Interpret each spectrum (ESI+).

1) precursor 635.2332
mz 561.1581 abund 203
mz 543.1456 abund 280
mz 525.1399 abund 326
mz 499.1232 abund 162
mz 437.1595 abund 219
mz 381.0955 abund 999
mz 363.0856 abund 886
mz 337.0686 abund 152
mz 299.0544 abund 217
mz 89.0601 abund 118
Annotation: Composition C31H39O14+; not identified further. A better scan would help confirm this. RT = 6.4 min

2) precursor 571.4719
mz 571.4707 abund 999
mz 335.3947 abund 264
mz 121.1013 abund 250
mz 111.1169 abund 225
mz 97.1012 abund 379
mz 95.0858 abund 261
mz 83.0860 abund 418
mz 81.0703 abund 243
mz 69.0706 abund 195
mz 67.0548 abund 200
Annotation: Tentative composition C37H63O4+. RT = 6.4 min.
Peaks:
  571.4707 C37H63O4+ (precursor)
  121.1013 C9H13+
  111.1169 C8H15+
  97.1012 C7H13+
  95.0858 C7H11+
  83.0860 C6H11+
  81.0703 C6H9+
  69.0706 C5H9+
  67.0548 C5H7+

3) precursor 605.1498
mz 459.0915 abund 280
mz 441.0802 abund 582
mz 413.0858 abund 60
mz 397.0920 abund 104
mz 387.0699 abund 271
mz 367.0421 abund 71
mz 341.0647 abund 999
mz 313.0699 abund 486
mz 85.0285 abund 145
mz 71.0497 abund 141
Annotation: Likely formula C28H28O15 ([M+H]+, ion C28H29O15+). Likely class: Flavonoids. RT = 6.4 min.
Peaks:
  459.0915 C22H19O11+
  441.0802 C22H17O10+
  413.0858 C21H17O9+
  397.0920 C21H17O8+
  387.0699 C19H15O9+
  341.0647 C18H13O7+
  85.0285 C4H5O2+
  71.0497 C4H7O+

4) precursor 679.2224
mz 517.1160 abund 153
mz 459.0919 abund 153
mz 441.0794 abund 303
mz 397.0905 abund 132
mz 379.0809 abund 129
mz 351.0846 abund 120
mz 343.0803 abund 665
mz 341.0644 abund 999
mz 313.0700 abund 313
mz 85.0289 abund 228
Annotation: Likely formula C32H38O16 ([M+H]+, ion C32H39O16+). RT = 6.4 min.
Peaks:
  459.0919 C22H19O11+
  397.0905 C21H17O8+
  379.0809 C21H15O7+
  343.0803 C18H15O7+
  341.0644 C18H13O7+
  85.0289 C4H5O2+

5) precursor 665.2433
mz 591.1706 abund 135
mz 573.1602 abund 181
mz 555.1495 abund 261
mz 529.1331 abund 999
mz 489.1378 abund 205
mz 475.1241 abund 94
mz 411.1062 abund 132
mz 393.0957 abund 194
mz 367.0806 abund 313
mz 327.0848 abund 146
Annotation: Tentative composition C32H41O15+. A better scan would help confirm this. Much of the strong signal is not assigned to this ion. RT = 6.4 min

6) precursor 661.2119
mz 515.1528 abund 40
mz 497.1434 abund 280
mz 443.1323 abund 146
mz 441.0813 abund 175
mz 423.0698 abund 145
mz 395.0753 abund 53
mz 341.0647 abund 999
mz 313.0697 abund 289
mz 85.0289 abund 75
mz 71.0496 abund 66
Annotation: Tentative composition C32H37O15+. RT = 6.4 min.
Peaks:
  515.1528 C26H27O11+
  497.1434 C26H25O10+
  443.1323 C23H23O9+
  441.0813 C22H17O10+
  423.0698 C22H15O9+
  395.0753 C21H15O8+
  341.0647 C18H13O7+
  85.0289 C4H5O2+
  71.0496 C4H7O+

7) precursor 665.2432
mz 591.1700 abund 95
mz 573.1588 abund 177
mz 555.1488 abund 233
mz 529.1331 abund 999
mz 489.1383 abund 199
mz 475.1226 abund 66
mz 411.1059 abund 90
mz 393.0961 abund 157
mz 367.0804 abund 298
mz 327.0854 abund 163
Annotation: Tentative composition C32H41O15+. A better scan would help confirm this. Much of the strong signal is not assigned to this ion. RT = 6.4 min

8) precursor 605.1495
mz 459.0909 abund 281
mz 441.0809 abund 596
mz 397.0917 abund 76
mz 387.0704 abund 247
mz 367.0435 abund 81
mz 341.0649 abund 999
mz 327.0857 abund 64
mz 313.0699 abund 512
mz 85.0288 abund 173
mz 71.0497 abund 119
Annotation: Likely formula C28H28O15 ([M+H]+, ion C28H29O15+). Likely class: Flavonoids. RT = 6.4 min.
Peaks:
  459.0909 C22H19O11+
  441.0809 C22H17O10+
  397.0917 C21H17O8+
  387.0704 C19H15O9+
  367.0435 C19H11O8+
  341.0649 C18H13O7+
  327.0857 C18H15O6+
  85.0288 C4H5O2+
  71.0497 C4H7O+

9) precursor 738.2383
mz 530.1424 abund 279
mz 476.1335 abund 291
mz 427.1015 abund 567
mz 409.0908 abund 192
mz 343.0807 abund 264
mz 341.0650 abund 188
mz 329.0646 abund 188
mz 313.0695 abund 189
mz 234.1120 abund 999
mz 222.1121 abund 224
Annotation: Tentative formulas, best first: C37H40NO15+ (94% of fragment height). RT = 6.4 min

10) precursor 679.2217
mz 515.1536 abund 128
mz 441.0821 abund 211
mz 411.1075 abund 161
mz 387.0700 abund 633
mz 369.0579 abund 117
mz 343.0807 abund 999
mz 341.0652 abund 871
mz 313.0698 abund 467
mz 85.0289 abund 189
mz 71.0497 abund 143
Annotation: Likely formula C32H38O16 ([M+H]+, ion C32H39O16+). RT = 6.4 min.
Peaks:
  515.1536 C26H27O11+
  441.0821 C22H17O10+
  411.1075 C22H19O8+
  387.0700 C19H15O9+
  343.0807 C18H15O7+
  341.0652 C18H13O7+
  85.0289 C4H5O2+
  71.0497 C4H7O+

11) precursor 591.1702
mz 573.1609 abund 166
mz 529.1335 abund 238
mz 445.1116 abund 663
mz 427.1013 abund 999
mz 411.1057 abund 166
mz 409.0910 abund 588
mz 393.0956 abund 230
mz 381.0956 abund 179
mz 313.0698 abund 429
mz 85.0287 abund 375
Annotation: Likely formula C28H30O14 ([M+H]+, ion C28H31O14+). RT = 6.5 min.
Peaks:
  573.1609 C28H29O13+ loss of H2O
  529.1335 C26H25O12+ loss of C2H6O2
  445.1116 C22H21O10+
  427.1013 C22H19O9+
  409.0910 C22H17O8+
  393.0956 C22H17O7+
  381.0956 C21H17O7+
  85.0287 C4H5O2+

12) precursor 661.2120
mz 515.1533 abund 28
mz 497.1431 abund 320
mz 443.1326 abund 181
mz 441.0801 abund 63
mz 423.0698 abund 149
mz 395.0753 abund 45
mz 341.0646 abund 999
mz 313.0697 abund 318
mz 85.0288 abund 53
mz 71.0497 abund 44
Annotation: Tentative composition C32H37O15+. RT = 6.5 min.
Peaks:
  497.1431 C26H25O10+
  443.1326 C23H23O9+
  441.0801 C22H17O10+
  423.0698 C22H15O9+
  395.0753 C21H15O8+
  341.0646 C18H13O7+
  85.0288 C4H5O2+
  71.0497 C4H7O+

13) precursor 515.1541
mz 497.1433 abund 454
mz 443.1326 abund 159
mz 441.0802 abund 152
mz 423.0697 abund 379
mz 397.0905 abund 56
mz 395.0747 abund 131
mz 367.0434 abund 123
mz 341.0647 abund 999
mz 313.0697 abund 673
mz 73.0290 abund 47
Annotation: Tentative composition C26H27O11+. RT = 6.5 min.
Peaks:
  497.1433 C26H25O10+ loss of H2O
  443.1326 C23H23O9+ loss of C3H4O2
  441.0802 C22H17O10+ loss of C4H10O
  397.0905 C21H17O8+
  395.0747 C21H15O8+
  367.0434 C19H11O8+
  341.0647 C18H13O7+
  73.0290 C3H5O2+

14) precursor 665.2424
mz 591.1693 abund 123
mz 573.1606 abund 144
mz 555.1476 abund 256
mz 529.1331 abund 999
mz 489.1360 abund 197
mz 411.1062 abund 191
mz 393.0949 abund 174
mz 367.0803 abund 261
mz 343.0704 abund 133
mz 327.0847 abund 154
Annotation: Tentative composition C32H41O15+. A better scan would help confirm this. Much of the strong signal is not assigned to this ion. RT = 6.5 min

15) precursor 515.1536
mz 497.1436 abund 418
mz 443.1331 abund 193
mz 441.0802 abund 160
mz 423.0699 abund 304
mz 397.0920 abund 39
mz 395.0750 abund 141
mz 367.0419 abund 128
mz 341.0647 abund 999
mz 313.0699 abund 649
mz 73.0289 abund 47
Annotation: Tentative composition C26H27O11+. RT = 6.5 min.
Peaks:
  497.1436 C26H25O10+ loss of H2O
  443.1331 C23H23O9+ loss of C3H4O2
  441.0802 C22H17O10+ loss of C4H10O
  395.0750 C21H15O8+
  341.0647 C18H13O7+
  73.0289 C3H5O2+

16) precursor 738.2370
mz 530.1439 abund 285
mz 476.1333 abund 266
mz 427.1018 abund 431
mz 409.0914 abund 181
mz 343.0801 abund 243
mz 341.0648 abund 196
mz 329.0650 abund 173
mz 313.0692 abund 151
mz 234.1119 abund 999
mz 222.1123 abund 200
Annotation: Tentative formulas, best first: C30H45NO18P+ (97% of fragment height). RT = 6.5 min

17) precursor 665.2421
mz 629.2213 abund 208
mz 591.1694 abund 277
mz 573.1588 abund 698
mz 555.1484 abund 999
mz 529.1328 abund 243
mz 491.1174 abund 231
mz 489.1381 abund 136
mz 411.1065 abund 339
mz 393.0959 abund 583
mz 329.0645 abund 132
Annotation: Tentative composition C32H41O15+. A better scan would help confirm this. Much of the strong signal is not assigned to this ion. RT = 6.5 min

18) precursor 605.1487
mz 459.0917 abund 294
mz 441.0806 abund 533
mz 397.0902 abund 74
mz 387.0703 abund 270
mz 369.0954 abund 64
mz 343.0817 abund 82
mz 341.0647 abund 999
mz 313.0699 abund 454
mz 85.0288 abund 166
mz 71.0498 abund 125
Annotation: Likely formula C28H28O15 ([M+H]+, ion C28H29O15+). RT = 6.5 min.
Peaks:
  459.0917 C22H19O11+
  441.0806 C22H17O10+
  397.0902 C21H17O8+
  387.0703 C19H15O9+
  369.0954 C20H17O7+
  343.0817 C18H15O7+
  341.0647 C18H13O7+
  85.0288 C4H5O2+
  71.0498 C4H7O+

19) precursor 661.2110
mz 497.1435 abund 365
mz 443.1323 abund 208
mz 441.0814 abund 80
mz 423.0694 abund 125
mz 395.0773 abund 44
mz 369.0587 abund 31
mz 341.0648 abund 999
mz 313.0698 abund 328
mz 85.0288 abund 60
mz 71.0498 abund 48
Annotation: Tentative composition C32H37O15+. RT = 6.5 min.
Peaks:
  497.1435 C26H25O10+
  443.1323 C23H23O9+
  441.0814 C22H17O10+
  423.0694 C22H15O9+
  395.0773 C21H15O8+
  341.0648 C18H13O7+
  85.0288 C4H5O2+
  71.0498 C4H7O+

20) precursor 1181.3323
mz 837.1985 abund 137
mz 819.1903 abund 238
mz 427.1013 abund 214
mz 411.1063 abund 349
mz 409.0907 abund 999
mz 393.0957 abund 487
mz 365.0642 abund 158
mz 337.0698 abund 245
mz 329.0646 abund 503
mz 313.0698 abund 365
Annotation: Tentative composition C56H61O28+. RT = 6.5 min.
Peaks:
  819.1903 C44H35O16+
  427.1013 C22H19O9+
  411.1063 C22H19O8+
  409.0907 C22H17O8+
  393.0957 C22H17O7+
  365.0642 C20H13O7+
  337.0698 C19H13O6+
  329.0646 C17H13O7+

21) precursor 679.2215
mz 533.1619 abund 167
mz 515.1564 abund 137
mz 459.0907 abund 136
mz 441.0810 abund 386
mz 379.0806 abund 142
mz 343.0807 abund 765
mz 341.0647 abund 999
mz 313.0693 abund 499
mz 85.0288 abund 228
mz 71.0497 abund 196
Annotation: Likely formula C32H38O16 ([M+H]+, ion C32H39O16+). RT = 6.5 min.
Peaks:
  515.1564 C26H27O11+
  459.0907 C22H19O11+
  441.0810 C22H17O10+
  379.0806 C21H15O7+
  343.0807 C18H15O7+
  341.0647 C18H13O7+
  85.0288 C4H5O2+
  71.0497 C4H7O+

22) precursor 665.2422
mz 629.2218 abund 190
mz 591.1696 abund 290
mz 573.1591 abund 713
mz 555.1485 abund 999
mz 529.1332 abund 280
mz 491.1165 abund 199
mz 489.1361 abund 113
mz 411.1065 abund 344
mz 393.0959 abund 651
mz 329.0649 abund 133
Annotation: Tentative composition C32H41O15+. A better scan would help confirm this. Much of the strong signal is not assigned to this ion. RT = 6.5 min

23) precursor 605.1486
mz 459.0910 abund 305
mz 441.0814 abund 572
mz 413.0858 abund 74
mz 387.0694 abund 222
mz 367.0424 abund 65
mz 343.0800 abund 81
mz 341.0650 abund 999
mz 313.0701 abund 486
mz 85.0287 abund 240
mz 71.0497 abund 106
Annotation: Likely formula C28H28O15 ([M+H]+, ion C28H29O15+). RT = 6.5 min.
Peaks:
  459.0910 C22H19O11+
  441.0814 C22H17O10+
  413.0858 C21H17O9+
  343.0800 C18H15O7+
  341.0650 C18H13O7+
  85.0287 C4H5O2+
  71.0497 C4H7O+

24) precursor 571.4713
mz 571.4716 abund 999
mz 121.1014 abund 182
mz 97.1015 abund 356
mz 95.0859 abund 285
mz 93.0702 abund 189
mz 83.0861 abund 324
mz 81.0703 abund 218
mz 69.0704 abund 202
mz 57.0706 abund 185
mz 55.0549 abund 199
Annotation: Tentative composition C37H63O4+. RT = 6.5 min.
Peaks:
  571.4716 C37H63O4+ (precursor)
  121.1014 C9H13+
  97.1015 C7H13+
  95.0859 C7H11+
  93.0702 C7H9+
  83.0861 C6H11+
  81.0703 C6H9+
  69.0704 C5H9+
  57.0706 C4H9+
  55.0549 C4H7+

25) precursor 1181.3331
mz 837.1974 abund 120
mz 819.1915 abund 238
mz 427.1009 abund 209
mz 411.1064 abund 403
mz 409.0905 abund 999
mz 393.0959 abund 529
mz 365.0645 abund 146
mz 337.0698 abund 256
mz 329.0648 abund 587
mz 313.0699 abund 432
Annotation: Tentative composition C56H61O28+. RT = 6.5 min.
Peaks:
  837.1974 C33H41O25+
  819.1915 C44H35O16+
  427.1009 C22H19O9+
  411.1064 C22H19O8+
  409.0905 C22H17O8+
  393.0959 C22H17O7+
  365.0645 C20H13O7+
  337.0698 C19H13O6+
  329.0648 C17H13O7+

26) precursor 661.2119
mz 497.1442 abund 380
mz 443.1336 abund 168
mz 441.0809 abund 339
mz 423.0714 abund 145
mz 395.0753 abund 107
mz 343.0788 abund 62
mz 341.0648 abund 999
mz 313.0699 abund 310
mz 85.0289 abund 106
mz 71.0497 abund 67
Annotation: Tentative composition C32H37O15+. RT = 6.5 min.
Peaks:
  497.1442 C26H25O10+
  443.1336 C23H23O9+
  441.0809 C22H17O10+
  423.0714 C22H15O9+
  395.0753 C21H15O8+
  341.0648 C18H13O7+
  85.0289 C4H5O2+
  71.0497 C4H7O+

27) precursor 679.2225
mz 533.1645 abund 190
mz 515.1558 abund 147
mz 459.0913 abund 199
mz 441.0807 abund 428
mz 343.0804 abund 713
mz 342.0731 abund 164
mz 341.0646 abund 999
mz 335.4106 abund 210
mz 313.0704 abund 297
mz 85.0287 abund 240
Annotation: Likely formula C32H38O16 ([M+H]+, ion C32H39O16+). RT = 6.5 min.
Peaks:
  533.1645 C26H29O12+
  515.1558 C26H27O11+
  459.0913 C22H19O11+
  441.0807 C22H17O10+
  343.0804 C18H15O7+
  342.0731 C18H14O7+•
  341.0646 C18H13O7+
  85.0287 C4H5O2+

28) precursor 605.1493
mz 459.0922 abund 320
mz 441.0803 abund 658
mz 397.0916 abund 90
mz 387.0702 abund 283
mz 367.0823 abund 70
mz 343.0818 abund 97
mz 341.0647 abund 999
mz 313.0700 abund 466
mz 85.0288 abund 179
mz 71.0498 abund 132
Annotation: Likely formula C28H28O15 ([M+H]+, ion C28H29O15+). RT = 6.5 min.
Peaks:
  459.0922 C22H19O11+
  441.0803 C22H17O10+
  397.0916 C21H17O8+
  387.0702 C19H15O9+
  367.0823 C20H15O7+
  343.0818 C18H15O7+
  341.0647 C18H13O7+
  85.0288 C4H5O2+
  71.0498 C4H7O+

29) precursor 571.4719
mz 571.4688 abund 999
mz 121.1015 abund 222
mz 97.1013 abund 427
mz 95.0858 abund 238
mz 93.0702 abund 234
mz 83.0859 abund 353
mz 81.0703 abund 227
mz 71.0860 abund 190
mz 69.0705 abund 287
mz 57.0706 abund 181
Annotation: Tentative formulas, best first: C37H63O4+ (96% of fragment height). Assuming C37H63O4+: peaks explained: 121.1015 C9H13+, 97.1013 C7H13+, 95.0858 C7H11+, 93.0702 C7H9+, 83.0859 C6H11+, 81.0703 C6H9+, 71.0860 C5H11+, 69.0705 C5H9+, 57.0706 C4H9+. RT = 6.5 min

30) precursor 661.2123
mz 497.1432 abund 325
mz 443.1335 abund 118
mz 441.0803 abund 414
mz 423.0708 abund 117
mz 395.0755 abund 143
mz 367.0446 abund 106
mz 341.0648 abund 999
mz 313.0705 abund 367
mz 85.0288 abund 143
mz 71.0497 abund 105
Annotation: Tentative composition C32H37O15+. RT = 6.5 min.
Peaks:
  497.1432 C26H25O10+
  443.1335 C23H23O9+
  441.0803 C22H17O10+
  423.0708 C22H15O9+
  395.0755 C21H15O8+
  367.0446 C19H11O8+
  341.0648 C18H13O7+
  85.0288 C4H5O2+
  71.0497 C4H7O+

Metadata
Organism or sample type: Senna alexandrina
Instrument: Orbitrap Fusion
Setting: botanical garden, adult live plants
Material: leaf
Dataset: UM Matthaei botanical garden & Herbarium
Keywords: Plant peptides
